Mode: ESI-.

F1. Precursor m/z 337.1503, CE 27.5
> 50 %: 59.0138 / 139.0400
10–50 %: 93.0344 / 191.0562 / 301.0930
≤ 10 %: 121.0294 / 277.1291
Small ions: 93.0344 C6H5O-, 59.0138 C2H3O2-.

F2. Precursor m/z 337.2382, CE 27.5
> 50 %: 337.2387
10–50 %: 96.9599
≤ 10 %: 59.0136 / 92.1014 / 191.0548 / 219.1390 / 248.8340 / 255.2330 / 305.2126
Mass differences fit CH4O to 305.2126. Small ions: 59.0136 C2H3O2-.

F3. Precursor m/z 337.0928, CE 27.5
> 50 %: 191.0561 [C7H11O6-]
10–50 %: 93.0344 [C6H5O-] / 119.0502 [C8H7O-] / 163.0399 [C9H7O3-] / 173.0453 [C7H9O5-]
≤ 10 %: 67.0188 [C4H3O-] / 85.0294 [C4H5O2-] / 87.0086 [C3H3O3-] / 111.0451 [C6H7O2-] / 337.0936 [C16H17O8- precursor]
[M-H]- of C16H18O8; best candidate, uncertain: O=C(C=Cc1ccc(O)cc1)OC1CC(O)(C(=O)O)CC(O)C1O. Class: Organooxygen compounds.
Structure candidates for C16H18O8 [M-H]-, most likely first: O=C(C=Cc1ccc(O)cc1)OC1CC(O)(C(=O)O)CC(O)C1O, p=0.60; O=C(C=Cc1ccc(O)cc1)OC1(C(=O)O)CC(O)C(O)C(O)C1, p=0.08; 4-P-Coumaroylquinic acid, O=C(C=Cc1ccc(O)cc1)OC1C(O)CC(O)(C(=O)O)CC1O, p=0.03; none of these, p=0.29

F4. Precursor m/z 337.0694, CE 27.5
> 50 %: 139.0400 [C7H7O3-]
10–50 %: 93.0344 [C6H5O-] / 191.0561 [C7H11O6-] / 301.0929 [C13H17O8- (HCl lost)]
≤ 10 %: 121.0294 [C7H5O2-]
C13H18ClO8-; most likely C13H18O8 as [M+Cl]-. No structure assigned.

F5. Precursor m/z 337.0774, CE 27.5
> 50 %: 87.0086 [C3H3O3-] / 113.0244 [C5H5O3-] / 131.0348 [C5H7O4-] / 175.0245 [C6H7O6-]
10–50 %: 57.0345 [C3H5O-] / 59.0137 [C2H3O2-] / 69.0344 [C4H5O-] / 71.0137 [C3H3O2-] / 85.0294 [C4H5O2-] / 89.0244 [C3H5O3-] / 101.0242 [C4H5O3-] / 115.0035 [C4H3O4-] / 127.0034 [C5H3O4-] / 145.0142 [C5H5O5-] / 337.0776 [C12H17O11- precursor]
≤ 10 %: 55.0188 [C3H3O-] / 68.9958 / 73.0294 [C3H5O2-] / 83.0139 [C4H3O2-] / 112.9861 / 161.0454 [C6H9O5-]
Tentatively ascorbyl glucoside, O=C1OC(C(O)CO)C(O)=C1OC1OC(CO)C(O)C(O)C1O or a related isomer (C12H18O11, [M-H]-).
Structure candidates for C12H18O11 [M-H]-, most likely first: ascorbyl glucoside, O=C1OC(C(O)CO)C(O)=C1OC1OC(CO)C(O)C(O)C1O, p=0.17; O=C1OC(C(O)CO)C(O)=C1OC1C(CO)OC(O)C(O)C1O, p=0.04; O=C1OC(C(O)CO)C(O)=C1OC1(CO)OC(CO)C(O)C1O, p=0.03; none of these, p=0.76

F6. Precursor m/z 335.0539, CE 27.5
> 50 %: 137.0242 [C7H5O3-]
10–50 %: 59.0137 [C2H3O2-] / 71.0137 [C3H3O2-] / 89.0243 [C3H5O3-] / 299.0771 [C13H15O8- (HCl lost)]
≤ 10 %: 93.0343 [C6H5O-] / 101.0242 [C4H5O3-] / 179.0347 [C9H7O4-] / 239.0562 [C11H11O6- (C2H5ClO2 lost)]
Best ion formula, uncertain: C13H16ClO8-.

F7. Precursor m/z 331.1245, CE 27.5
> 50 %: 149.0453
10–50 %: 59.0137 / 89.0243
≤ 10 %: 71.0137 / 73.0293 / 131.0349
Small ions: 149.0453 C5H9O5-, 131.0349 C5H7O4-, 89.0243 C3H5O3-, 73.0293 C3H5O2-, 71.0137 C3H3O2-, 59.0137 C2H3O2-. Often a marker: 89.0243 (lactate); isomers are possible.

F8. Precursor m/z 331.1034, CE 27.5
> 50 %: 153.0192 [C7H5O4-]
10–50 %: 125.0243 [C6H5O3-] / 168.0426 [C8H8O4-•]
≤ 10 %: 110.0007 / 137.9957 / 167.0347 [C8H7O4-] / 169.0503 [C8H9O4-]
Tentatively Koaburaside, COc1cc(OC2OC(CO)C(O)C(O)C2O)cc(OC)c1O or a related isomer (C14H20O9, [M-H]-). Class: Organooxygen compounds.
Structure candidates for C14H20O9 [M-H]-, most likely first: Koaburaside, COc1cc(OC2OC(CO)C(O)C(O)C2O)cc(OC)c1O, p=0.41; Leonuriside A, COc1cc(O)cc(OC)c1OC1OC(CO)C(O)C(O)C1O, p=0.07; none of these, p=0.52

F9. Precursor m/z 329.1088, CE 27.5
> 50 %: 71.0138 [C3H3O2-] / 147.0298 [C5H7O5-]
10–50 %: 59.0138 [C2H3O2-] / 72.9931 [C2HO3-] / 87.0088 [C3H3O3-] / 115.0037 [C4H3O4-] / 122.0373 [C7H6O2-•] / 123.0451 [C7H7O2-] / 129.0191 [C5H5O4-] / 191.0557 [C7H11O6-]
≤ 10 %: 57.0344 [C3H5O-]
Best ion formula, uncertain: C11H21O11-.

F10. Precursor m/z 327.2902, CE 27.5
> 50 %: 59.0138 [C2H3O2-] / 327.2903 [C20H39O3- precursor]
≤ 10 %: 92.1084
C20H39O3-; most likely C20H40O3 as [M-H]-. No structure assigned.
Structure candidates for C20H40O3 [M-H]-, most likely first: 3-hydroxyeicosanoate, CCCCCCCCCCCCCCCCCC(O)CC(=O)O, p=0.26; none of these, p=0.74

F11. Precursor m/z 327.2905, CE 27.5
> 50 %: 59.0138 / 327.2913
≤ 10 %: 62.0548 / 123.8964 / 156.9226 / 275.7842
Tentative formulas, best first: C20H39O3- 0.34. Small ions: 59.0138 C2H3O2-.

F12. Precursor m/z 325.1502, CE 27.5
> 50 %: 59.0137 [C2H3O2-]
10–50 %: 265.1292 [C11H21O7- (C2H4O2 lost)]
≤ 10 %: 71.0137 [C3H3O2-] / 101.0241 [C4H5O3-]
C13H25O9-; most likely C11H22O7 as [M+CH3COO]-. No structure assigned.

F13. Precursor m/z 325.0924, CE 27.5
> 50 %: 145.0294 [C9H5O2-]
10–50 %: 117.0344 [C8H5O-]
≤ 10 %: 59.0137 [C2H3O2-] / 119.0500 [C8H7O-] / 163.0399 [C9H7O3-] / 325.0930 [C15H17O8- precursor]
Tentatively O=C(C=Cc1ccc(O)cc1)OC1C(O)OC(CO)C(O)C1O or a related isomer (C15H18O8, [M-H]-). Class: Cinnamic acids and derivatives.
Structure candidates for C15H18O8 [M-H]-, most likely first: O=C(C=Cc1ccc(O)cc1)OC1C(O)OC(CO)C(O)C1O, p=0.22; O=C(C=Cc1ccc(O)cc1)OC1C(CO)OC(O)C(O)C1O, p=0.03; none of these, p=0.75

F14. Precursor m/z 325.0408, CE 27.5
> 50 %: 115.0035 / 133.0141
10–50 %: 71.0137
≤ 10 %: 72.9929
Tentative formulas, best first: C10H13O12- 0.88. The first would be C10H14O12 as [M-H]-. Under C10H13O12-: fragments: 133.0141 C4H5O5-, 115.0035 C4H3O4-, 72.9929 C2HO3-, 71.0137 C3H3O2-.

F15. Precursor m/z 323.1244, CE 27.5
> 50 %: 59.0137 [C2H3O2-] / 161.0719 [C9H9N2O-] / 175.0874 [C10H11N2O-] / 189.0668 [C10H9N2O2- (piece *n1c(=O)c(=O)[nH]c2cc(C)c(C)cc21)]
10–50 %: 160.0639 [C9H8N2O-•] / 203.0825 [C11H11N2O2- (piece *Cn1c(=O)c(=O)[nH]c2cc(C)c(C)cc21)] / 323.1247 [C15H19N2O6- precursor]
≤ 10 %: 71.0138 [C3H3O2-] / 89.0244 [C3H5O3-] / 101.0245 [C4H5O3-]
[M-H]- of C15H20N2O6, probably Quinoxalinedione + 2Methyl +, Cc1cc2[nH]c(=O)c(=O)n(CC(O)C(O)C(O)CO)c2cc1C. Class: Diazanaphthalenes.
Structure candidates for C15H20N2O6 [M-H]-, most likely first: Quinoxalinedione + 2Methyl +, Cc1cc2[nH]c(=O)c(=O)n(CC(O)C(O)C(O)CO)c2cc1C, p=0.83; none of these, p=0.17

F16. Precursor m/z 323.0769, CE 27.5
> 50 %: 59.0138 [C2H3O2-] / 93.0344 [C6H5O-] / 137.0244 [C7H5O3-]
≤ 10 %: 281.0658 [C13H13O7- (C2H2O lost)]
C15H15O8-; most likely C15H16O8 as [M-H]-. No structure assigned.

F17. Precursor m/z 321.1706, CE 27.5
> 50 %: 59.0138 [C2H3O2-]
Best ion formula, uncertain: C18H25O5-.

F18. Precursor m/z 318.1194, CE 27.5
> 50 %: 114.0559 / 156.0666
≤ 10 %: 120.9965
Tentative formulas, best first: C14H24NO3S2- 0.34; C13H20NO8- 0.20. Mass differences fit C6H10O5 to 156.0666. Small ions: 156.0666 C7H10NO3-, 114.0559 C5H8NO2-.

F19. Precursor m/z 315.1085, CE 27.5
> 50 %: 123.0450 [C7H7O2-] / 153.0556 [C8H9O3-]
Tentatively Cimidahurinine, OCCc1ccc(O)c(OC2OC(CO)C(O)C(O)C2O)c1 or a related isomer (C14H20O8, [M-H]-). Class: Organooxygen compounds.
Structure candidates for C14H20O8 [M-H]-, most likely first: 2-Hydroxy-4-(2-hydroxyethyl)phenyl-beta-D-glucopyranoside, OCCc1ccc(OC2OC(CO)C(O)C(O)C2O)c(O)c1, p=0.10; Cimidahurinine, OCCc1ccc(O)c(OC2OC(CO)C(O)C(O)C2O)c1, p=0.05; none of these, p=0.85

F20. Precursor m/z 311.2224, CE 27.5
> 50 %: 311.2226 [C18H31O4- precursor]
10–50 %: 58.0060 / 183.1389 [C11H19O2-] / 213.1498 [C12H21O3- (C6H10O lost)]
≤ 10 %: 51.0000 / 59.0138 [C2H3O2-] / 92.1083 / 127.0761 [C7H11O2-] / 137.9268 / 201.1122 [C10H17O4-] / 241.1439 [C13H21O4- (C5H10 lost)] / 293.2115 [C18H29O3- (H2O lost)]
Tentatively the lipid FA 18:2;O2 (C18H32O4, [M-H]-).

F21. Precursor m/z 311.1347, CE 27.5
> 50 %: 59.0138 [C2H3O2-]
C12H23O9-; most likely C10H20O7 as [M+CH3COO]-. No structure assigned.

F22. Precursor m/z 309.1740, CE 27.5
> 50 %: 96.9599 [HO4S-] / 309.1741 [C14H29O5S- precursor]
10–50 %: 79.9572
Likely C12-ae1s (tentative), CCCCCCCCCCCCOCCOS(=O)(=O)O or a close isomer (C14H30O5S, [M-H]-). Class: Organic sulfuric acids and derivatives.
Structure candidates for C14H30O5S [M-H]-, most likely first: C12-ae1s (tentative), CCCCCCCCCCCCOCCOS(=O)(=O)O, p=0.81; none of these, p=0.19

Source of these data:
Species named by the depositors: Nerium oleander
Acquired on: Q Exactive
Study: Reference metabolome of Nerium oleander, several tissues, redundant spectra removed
